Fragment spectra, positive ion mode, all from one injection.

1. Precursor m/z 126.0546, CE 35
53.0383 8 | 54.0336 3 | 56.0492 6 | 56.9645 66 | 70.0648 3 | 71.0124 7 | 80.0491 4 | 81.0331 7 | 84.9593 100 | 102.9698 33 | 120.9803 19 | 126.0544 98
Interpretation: Composition C6H8NO2+; not identified further. Much of the strong signal is not assigned to this ion. The spectrum may be mixed. Elutes at 848 s.

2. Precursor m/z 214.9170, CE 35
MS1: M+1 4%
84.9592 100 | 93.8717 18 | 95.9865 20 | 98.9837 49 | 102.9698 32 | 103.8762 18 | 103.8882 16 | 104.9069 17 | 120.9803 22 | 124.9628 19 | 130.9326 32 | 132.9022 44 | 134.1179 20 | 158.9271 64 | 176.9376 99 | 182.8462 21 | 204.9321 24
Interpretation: Likely inorganic or metal-containing ion. Estimated probability 0.80. Elutes at 848 s.

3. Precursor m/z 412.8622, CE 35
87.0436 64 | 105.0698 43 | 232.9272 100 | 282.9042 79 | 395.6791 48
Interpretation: Likely inorganic or metal-containing ion. Estimated probability 0.65. Elutes at 848 s.

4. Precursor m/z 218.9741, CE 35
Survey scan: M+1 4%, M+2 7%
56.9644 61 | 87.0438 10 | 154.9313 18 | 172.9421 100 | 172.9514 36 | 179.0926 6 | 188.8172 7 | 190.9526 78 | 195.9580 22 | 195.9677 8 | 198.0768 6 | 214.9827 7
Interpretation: Likely inorganic or metal-containing ion. Estimated probability 0.80. Elutes at 848 s.

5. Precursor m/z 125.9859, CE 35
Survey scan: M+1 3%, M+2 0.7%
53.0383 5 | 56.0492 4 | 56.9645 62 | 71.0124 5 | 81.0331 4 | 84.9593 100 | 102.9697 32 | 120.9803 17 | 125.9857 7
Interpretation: Probably not a sample metabolite as such: calcium adduct ion, CaC3H4NO2+. Estimated probability 0.65. Elutes at 849 s.

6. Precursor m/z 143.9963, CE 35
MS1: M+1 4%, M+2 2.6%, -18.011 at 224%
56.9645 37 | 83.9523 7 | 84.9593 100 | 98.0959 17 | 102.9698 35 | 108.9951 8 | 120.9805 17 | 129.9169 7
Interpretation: Likely inorganic or metal-containing ion. Estimated probability 0.80. Elutes at 849 s.

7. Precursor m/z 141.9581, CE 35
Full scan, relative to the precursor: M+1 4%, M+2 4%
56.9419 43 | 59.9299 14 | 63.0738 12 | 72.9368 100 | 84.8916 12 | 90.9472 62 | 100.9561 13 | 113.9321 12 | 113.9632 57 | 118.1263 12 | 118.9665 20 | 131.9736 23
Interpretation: Likely inorganic or metal-containing ion. Estimated probability 0.80. Elutes at 849 s.

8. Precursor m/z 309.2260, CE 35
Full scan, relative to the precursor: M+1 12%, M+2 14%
59.0488 100 [C3H7O+] | 79.9785 13 | 153.1574 13 | 155.0655 13 | 214.8216 14 | 286.0745 15 | 287.7563 16
Interpretation: Tentatively PPG (5), CC(O)COC(C)COC(C)COC(C)COC(C)CO (C15H32O6, [M+H]+). Estimated probability 0.57. Elutes at 849 s.
Chance of each structure for C15H32O6 [M+H]+: PPG (5), CC(O)COC(C)COC(C)COC(C)COC(C)CO, p=0.57; none of these, p=0.43

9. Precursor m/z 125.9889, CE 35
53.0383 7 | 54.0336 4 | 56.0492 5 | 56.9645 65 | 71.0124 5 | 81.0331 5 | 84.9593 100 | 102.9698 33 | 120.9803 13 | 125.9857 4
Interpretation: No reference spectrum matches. No formula scored well. The spectrum may be mixed. Elutes at 850 s.

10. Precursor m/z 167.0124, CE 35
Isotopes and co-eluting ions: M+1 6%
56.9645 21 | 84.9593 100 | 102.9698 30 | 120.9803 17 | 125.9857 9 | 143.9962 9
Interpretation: Likely inorganic or metal-containing ion. Estimated probability 0.80. Elutes at 850 s.

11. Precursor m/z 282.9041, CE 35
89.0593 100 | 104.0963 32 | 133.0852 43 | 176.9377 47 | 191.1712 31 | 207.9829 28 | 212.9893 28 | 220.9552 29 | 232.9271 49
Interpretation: Likely inorganic or metal-containing ion. A better scan would help confirm this. Estimated probability 0.78. Elutes at 850 s.

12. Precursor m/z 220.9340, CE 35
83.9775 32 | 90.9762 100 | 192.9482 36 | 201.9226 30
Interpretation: Likely inorganic or metal-containing ion. Estimated probability 0.65. Elutes at 850 s.

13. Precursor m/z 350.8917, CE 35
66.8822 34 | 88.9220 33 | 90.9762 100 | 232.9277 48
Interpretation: Likely inorganic or metal-containing ion. Estimated probability 0.65. Elutes at 850 s.

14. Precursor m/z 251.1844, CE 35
57.0331 14 [C3H5O+ (loss of C9H22O4)] | 59.0488 100 [C3H7O+ (loss of C9H20O4)] | 98.9837 70 | 135.9092 16 | 173.1277 14
Interpretation: [M+H]+ of C12H26O5, probably Tetrapropylene glycol, CC(O)COC(C)COC(C)COC(C)CO. Class: Organooxygen compounds. Estimated probability 0.70. The spectrum may be mixed. Elutes at 851 s.
Chance of each structure for C12H26O5 [M+H]+: Tetrapropylene glycol, CC(O)COC(C)COC(C)COC(C)CO, p=0.70; none of these, p=0.30

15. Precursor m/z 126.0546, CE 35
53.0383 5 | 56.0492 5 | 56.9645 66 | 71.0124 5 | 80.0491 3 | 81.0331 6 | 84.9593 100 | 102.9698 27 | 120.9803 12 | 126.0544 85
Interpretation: Composition C6H8NO2+; not identified further. Much of the strong signal is not assigned to this ion. The spectrum may be mixed. Elutes at 851 s.

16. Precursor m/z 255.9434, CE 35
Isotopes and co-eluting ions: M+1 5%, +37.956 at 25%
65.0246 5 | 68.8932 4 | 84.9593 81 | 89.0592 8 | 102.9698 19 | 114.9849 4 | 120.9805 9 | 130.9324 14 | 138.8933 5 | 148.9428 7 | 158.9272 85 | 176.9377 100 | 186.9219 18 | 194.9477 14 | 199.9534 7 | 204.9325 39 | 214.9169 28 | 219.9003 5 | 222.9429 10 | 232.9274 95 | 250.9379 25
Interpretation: Likely inorganic or metal-containing ion. Estimated probability 0.80. Elutes at 851 s.

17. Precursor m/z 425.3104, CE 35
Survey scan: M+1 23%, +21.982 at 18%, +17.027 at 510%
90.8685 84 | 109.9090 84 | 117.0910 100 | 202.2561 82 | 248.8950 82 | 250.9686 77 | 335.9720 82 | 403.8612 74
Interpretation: Tentatively PPG (7), CC(O)COC(C)COC(C)COC(C)COC(C)COC(C)COC(C)CO (C21H44O8, [M+H]+). Much of the strong signal is not assigned to this ion. Elutes at 851 s.

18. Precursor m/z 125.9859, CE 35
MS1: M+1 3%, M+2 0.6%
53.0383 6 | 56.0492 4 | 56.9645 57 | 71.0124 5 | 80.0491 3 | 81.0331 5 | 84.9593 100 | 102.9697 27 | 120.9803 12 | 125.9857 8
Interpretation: Probably not a sample metabolite as such: calcium adduct ion, CaC3H4NO2+. Estimated probability 0.65. Elutes at 852 s.

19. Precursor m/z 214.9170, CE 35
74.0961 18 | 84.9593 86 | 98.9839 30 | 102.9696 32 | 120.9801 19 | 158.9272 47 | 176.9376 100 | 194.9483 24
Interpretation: Likely inorganic or metal-containing ion. Estimated probability 0.80. Elutes at 852 s.

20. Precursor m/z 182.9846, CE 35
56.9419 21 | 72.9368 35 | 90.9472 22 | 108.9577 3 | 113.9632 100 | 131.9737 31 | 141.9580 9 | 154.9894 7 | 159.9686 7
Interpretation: Likely inorganic or metal-containing ion. Estimated probability 0.80. Elutes at 852 s.

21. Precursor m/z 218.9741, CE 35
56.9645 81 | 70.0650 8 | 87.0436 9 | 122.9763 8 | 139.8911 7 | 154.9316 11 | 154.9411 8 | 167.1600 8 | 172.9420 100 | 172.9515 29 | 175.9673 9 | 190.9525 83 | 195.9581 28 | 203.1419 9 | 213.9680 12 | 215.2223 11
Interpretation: Likely inorganic or metal-containing ion. Estimated probability 0.80. Elutes at 852 s.

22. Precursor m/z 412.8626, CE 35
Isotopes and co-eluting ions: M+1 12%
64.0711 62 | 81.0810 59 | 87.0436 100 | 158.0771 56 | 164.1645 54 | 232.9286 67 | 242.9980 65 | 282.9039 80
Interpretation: Likely inorganic or metal-containing ion. A better scan would help confirm this. Estimated probability 0.78. Elutes at 852 s.

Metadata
Species: Homo sapiens
Instrument: Obitrap ID-X Tribrid
Clinical group: deceased body donor
Decomposition stage: Fresh
Method: HILIC, positive ESI, metabolomics
Material: tibial bone
Time: 2-10 days (fresh, pre-placement)
Study: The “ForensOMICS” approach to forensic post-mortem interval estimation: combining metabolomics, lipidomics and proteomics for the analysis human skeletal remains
